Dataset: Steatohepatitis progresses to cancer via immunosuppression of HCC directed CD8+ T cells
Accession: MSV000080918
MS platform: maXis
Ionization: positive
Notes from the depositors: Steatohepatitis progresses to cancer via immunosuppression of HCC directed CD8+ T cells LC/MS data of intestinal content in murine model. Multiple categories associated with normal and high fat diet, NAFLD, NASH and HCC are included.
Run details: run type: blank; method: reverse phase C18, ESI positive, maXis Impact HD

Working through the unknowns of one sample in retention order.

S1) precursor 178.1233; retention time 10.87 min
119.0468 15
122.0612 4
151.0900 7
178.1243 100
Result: Ion formula C11H16NO+; adduct and structure open. This scan alone may not settle the call.

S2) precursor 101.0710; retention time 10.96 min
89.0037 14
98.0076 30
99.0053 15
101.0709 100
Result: Ion formula C4H9N2O+; adduct and structure open. This scan alone may not settle the call.

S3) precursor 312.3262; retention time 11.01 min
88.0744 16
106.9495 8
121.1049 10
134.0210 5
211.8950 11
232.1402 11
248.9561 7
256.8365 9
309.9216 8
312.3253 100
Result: Ion formula C20H42NO+; adduct and structure open. This scan alone may not settle the call.

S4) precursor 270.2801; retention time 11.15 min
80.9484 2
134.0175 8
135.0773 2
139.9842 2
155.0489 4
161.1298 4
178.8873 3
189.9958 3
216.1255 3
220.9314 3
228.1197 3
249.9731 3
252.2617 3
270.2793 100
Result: Tentative composition C17H36NO+. This scan alone may not settle the call.

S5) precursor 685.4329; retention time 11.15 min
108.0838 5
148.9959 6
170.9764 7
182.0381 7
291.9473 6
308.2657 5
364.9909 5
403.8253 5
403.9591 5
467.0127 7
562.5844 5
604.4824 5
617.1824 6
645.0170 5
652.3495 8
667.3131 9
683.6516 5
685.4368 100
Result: Tentative composition C42H63NaO4P+. Another ion of the same compound would help confirm this.

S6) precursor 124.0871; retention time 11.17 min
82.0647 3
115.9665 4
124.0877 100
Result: Tentative composition C6H10N3+.

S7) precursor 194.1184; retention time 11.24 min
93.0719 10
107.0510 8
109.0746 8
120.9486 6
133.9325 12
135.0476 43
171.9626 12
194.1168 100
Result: Tentative composition C11H16NO2+. This scan alone may not settle the call.

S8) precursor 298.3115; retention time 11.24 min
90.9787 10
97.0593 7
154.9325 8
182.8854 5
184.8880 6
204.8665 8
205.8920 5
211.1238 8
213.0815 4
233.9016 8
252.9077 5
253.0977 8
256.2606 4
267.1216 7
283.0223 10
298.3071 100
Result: Tentative composition C19H40NO+. This scan alone may not settle the call.
